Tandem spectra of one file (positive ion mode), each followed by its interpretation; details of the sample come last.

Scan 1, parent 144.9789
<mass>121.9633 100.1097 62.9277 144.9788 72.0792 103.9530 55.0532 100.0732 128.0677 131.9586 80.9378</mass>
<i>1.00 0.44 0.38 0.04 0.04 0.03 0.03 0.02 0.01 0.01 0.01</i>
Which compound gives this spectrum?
Likely inorganic or metal-containing ion. Observed at 8.9 min.

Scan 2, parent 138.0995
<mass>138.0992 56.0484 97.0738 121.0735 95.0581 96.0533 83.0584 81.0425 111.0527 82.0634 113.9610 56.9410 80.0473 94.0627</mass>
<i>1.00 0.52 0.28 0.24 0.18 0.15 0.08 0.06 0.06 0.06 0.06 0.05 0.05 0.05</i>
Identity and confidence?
Candidate ion formulas, none certain: C5H13N3Na+ (74% of fragment height). Neutral losses: NH3 to 121.0735, C3H6 to 96.0533. Small ions: 56.0484 C3H6N+. Observed at 8.9 min.

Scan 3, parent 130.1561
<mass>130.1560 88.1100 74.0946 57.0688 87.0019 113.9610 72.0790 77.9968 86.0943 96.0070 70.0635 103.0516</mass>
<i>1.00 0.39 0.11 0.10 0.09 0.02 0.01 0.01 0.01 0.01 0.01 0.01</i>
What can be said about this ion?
Neutral losses: C3H6 to 88.1100. Small ions: 57.0688 C4H9+. Observed at 8.9 min.

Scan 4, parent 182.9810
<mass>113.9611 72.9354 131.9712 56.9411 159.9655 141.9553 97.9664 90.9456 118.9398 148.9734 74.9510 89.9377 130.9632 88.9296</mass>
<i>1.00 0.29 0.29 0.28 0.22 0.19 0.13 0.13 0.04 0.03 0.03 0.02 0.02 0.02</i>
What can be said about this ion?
Likely inorganic or metal-containing ion. Observed at 8.9 min.

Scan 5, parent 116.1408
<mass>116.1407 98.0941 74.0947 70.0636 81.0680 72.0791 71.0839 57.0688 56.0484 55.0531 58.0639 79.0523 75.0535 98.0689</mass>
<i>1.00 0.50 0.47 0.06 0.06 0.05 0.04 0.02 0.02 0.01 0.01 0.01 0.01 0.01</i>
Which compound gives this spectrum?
Neutral losses: C3H6 to 74.0947. Small ions: 71.0839 C5H11+. Observed at 8.9 min.

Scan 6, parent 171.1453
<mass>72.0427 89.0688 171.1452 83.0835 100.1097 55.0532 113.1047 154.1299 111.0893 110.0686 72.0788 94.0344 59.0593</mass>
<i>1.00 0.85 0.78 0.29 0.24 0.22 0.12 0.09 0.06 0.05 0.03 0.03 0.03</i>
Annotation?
Unknown. Observed at 8.9 min.

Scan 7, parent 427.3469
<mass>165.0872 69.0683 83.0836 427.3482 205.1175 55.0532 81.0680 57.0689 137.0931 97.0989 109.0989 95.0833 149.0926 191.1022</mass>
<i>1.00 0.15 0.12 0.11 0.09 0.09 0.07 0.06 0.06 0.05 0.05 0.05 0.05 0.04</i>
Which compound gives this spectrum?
Small ions: 69.0683 C5H9+, 57.0689 C4H9+, 55.0532 C4H7+. Observed at 9.0 min.

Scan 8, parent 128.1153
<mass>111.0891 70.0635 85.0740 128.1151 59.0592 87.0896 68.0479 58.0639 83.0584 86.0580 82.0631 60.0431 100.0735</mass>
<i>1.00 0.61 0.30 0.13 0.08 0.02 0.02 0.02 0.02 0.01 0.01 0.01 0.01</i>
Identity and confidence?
Neutral losses: NH3 to 111.0891. Small ions: 70.0635 C4H8N+, 59.0592 C2H7N2+. Observed at 9.0 min.

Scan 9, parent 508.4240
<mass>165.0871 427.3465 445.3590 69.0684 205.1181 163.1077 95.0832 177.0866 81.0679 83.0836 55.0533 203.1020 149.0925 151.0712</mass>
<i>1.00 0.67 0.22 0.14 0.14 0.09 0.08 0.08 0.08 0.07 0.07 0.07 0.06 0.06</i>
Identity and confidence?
Small ions: 69.0684 C5H9+, 55.0533 C4H7+. Observed at 9.0 min.

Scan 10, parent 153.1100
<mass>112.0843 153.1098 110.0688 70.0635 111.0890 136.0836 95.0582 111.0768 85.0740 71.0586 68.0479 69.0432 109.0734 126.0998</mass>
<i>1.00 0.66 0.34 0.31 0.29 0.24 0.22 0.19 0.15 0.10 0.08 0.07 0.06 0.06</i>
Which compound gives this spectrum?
Candidate ion formulas, none certain: C5H14N4Na+ (88% of fragment height). Neutral losses: NH3 to 136.0836. Small ions: 70.0635 C4H8N+, 69.0432 C3H5N2+. Observed at 9.0 min.

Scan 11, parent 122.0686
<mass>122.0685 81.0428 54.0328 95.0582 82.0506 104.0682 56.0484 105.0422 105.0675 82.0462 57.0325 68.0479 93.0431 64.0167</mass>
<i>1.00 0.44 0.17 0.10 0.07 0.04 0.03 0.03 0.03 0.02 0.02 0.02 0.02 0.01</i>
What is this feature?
Candidate ion formulas, none certain: C4H9N3Na+ (80% of fragment height). Neutral losses: HCN to 95.0582. Small ions: 56.0484 C3H6N+, 54.0328 C3H4N+. Observed at 9.0 min.

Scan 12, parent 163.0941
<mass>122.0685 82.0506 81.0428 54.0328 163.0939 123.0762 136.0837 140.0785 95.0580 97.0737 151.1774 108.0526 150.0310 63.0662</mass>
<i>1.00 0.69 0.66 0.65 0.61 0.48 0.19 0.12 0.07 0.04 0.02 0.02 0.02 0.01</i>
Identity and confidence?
Possibly a dimer of the ion at 82.0506. Neutral losses: HCN to 136.0837. Small ions: 54.0328 C3H4N+. Observed at 9.0 min.

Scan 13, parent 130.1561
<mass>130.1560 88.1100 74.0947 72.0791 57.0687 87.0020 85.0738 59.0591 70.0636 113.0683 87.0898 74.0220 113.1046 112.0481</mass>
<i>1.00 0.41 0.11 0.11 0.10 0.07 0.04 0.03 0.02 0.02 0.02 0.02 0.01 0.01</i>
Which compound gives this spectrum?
Neutral losses: C3H6 to 88.1100. Small ions: 72.0791 C4H10N+, 57.0687 C4H9+. Observed at 9.0 min.

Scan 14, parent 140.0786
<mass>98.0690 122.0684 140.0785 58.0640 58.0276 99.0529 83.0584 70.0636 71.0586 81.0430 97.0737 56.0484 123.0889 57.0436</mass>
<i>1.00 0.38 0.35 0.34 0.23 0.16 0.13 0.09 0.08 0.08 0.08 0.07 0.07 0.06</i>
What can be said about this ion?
Candidate ion formulas, none certain: C4H11N3NaO+ (80% of fragment height). Neutral losses: H2O to 122.0684, C2H2O to 98.0690. Small ions: 70.0636 C4H8N+, 58.0640 C3H8N+, 58.0276 C2H4NO+, 57.0436 C2H5N2+, 56.0484 C3H6N+. Observed at 9.0 min.

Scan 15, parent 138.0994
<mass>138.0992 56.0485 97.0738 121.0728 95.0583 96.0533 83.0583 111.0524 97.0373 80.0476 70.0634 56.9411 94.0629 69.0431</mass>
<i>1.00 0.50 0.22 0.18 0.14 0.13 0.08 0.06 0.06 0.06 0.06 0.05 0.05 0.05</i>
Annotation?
Candidate ion formulas, none certain: C5H13N3Na+ (77% of fragment height). Neutral losses: NH3 to 121.0728, C3H6 to 96.0533. Small ions: 70.0634 C4H8N+, 69.0431 C3H5N2+, 56.0485 C3H6N+. Observed at 9.0 min.

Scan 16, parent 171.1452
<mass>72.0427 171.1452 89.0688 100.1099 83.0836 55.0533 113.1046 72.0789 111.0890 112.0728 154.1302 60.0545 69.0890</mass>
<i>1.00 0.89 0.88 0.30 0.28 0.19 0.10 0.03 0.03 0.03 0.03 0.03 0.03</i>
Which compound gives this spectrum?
No confident match or formula. Observed at 9.0 min.

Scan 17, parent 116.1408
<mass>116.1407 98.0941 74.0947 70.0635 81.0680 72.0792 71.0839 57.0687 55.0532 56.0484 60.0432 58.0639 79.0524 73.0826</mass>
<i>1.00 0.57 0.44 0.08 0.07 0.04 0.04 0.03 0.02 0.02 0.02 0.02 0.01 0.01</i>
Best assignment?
Neutral losses: C3H6 to 74.0947. Small ions: 72.0792 C4H10N+, 71.0839 C5H11+. Observed at 9.0 min.

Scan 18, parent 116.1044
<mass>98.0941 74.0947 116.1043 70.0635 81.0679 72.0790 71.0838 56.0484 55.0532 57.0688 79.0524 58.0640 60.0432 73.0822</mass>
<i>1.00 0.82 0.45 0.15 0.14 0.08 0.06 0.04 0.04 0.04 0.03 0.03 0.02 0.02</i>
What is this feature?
Neutral losses: H2O to 98.0941, H2O + NH3 to 81.0679, C2H2O to 74.0947, C2H6O to 70.0635. Small ions: 70.0635 C4H8N+. Observed at 9.0 min.

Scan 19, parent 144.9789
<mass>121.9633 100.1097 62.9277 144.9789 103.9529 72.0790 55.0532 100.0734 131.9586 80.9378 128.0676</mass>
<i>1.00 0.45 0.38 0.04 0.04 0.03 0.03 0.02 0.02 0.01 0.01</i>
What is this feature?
Likely inorganic or metal-containing ion. Observed at 9.0 min.

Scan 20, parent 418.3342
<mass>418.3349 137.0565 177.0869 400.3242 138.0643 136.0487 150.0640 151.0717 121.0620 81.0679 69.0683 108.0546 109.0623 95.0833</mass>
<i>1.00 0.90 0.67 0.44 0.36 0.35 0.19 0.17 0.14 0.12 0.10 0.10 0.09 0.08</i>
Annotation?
Best ion formula, uncertain: C26H44NO3+. Some main peaks are unassigned, so the spectrum may be mixed. Observed at 9.0 min.

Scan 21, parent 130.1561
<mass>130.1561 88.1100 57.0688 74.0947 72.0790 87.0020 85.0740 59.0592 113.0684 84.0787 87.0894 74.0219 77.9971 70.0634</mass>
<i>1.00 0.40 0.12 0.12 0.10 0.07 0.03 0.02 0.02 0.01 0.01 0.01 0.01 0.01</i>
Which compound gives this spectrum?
Neutral losses: C3H6 to 88.1100, C4H8 to 74.0947. Small ions: 57.0688 C4H9+. Observed at 9.0 min.

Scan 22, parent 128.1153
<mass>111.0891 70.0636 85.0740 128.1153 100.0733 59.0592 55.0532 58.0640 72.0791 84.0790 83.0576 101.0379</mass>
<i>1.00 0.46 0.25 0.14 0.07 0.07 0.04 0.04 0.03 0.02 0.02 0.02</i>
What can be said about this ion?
Neutral losses: NH3 to 111.0891. Small ions: 70.0636 C4H8N+, 59.0592 C2H7N2+. Observed at 9.0 min.

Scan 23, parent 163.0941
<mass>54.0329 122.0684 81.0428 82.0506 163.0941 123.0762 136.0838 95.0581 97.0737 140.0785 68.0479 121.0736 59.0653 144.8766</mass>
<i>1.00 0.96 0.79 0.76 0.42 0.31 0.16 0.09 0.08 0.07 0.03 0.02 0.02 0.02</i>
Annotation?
Possibly a dimer of the ion at 82.0506. Neutral losses: HCN to 136.0838. Small ions: 54.0329 C3H4N+. Observed at 9.0 min.

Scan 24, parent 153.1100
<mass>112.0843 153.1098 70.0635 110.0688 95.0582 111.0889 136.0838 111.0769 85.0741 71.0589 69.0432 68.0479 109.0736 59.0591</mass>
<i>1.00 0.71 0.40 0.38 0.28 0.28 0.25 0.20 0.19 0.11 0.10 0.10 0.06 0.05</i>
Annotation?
Candidate ion formulas, none certain: C5H14N4Na+ (89% of fragment height). Neutral losses: NH3 to 136.0838. Small ions: 71.0589 C3H7N2+, 70.0635 C4H8N+, 69.0432 C3H5N2+, 59.0591 C2H7N2+. Observed at 9.0 min.

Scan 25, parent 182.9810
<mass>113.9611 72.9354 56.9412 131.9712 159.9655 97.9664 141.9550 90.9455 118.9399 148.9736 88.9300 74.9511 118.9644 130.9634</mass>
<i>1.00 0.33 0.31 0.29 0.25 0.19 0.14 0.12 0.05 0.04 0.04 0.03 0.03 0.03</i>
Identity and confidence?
Likely inorganic or metal-containing ion. Observed at 9.0 min.

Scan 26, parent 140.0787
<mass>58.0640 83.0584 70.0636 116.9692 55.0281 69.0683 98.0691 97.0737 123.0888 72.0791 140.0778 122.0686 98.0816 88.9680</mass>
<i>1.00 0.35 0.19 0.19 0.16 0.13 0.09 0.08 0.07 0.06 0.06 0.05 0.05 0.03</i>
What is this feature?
Small ions: 72.0791 C4H10N+, 70.0636 C4H8N+, 69.0683 C5H9+, 58.0640 C3H8N+. Observed at 9.1 min.

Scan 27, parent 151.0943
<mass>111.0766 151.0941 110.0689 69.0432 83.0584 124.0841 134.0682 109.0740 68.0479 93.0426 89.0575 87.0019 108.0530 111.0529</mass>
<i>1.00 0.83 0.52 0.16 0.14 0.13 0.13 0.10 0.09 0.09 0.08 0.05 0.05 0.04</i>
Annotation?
Neutral losses: NH3 to 134.0682, HCN to 124.0841. Small ions: 69.0432 C3H5N2+. Observed at 9.1 min.

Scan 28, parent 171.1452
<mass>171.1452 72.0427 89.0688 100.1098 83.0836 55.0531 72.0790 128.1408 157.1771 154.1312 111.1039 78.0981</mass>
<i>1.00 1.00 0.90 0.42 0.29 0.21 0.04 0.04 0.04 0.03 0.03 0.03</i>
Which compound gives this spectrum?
Unassigned. Observed at 9.1 min.

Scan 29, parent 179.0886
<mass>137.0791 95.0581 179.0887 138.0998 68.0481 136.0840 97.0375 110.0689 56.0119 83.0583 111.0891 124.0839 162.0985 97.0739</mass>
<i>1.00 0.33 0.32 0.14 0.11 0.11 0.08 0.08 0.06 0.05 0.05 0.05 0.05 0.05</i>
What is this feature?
Neutral losses: C2H2O to 137.0791, HNCO to 136.0840. Small ions: 56.0119 C2H2NO+. Observed at 9.1 min.

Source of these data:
Organism or sample type: Mus musculus
Acquired on: Q Exactive
Project: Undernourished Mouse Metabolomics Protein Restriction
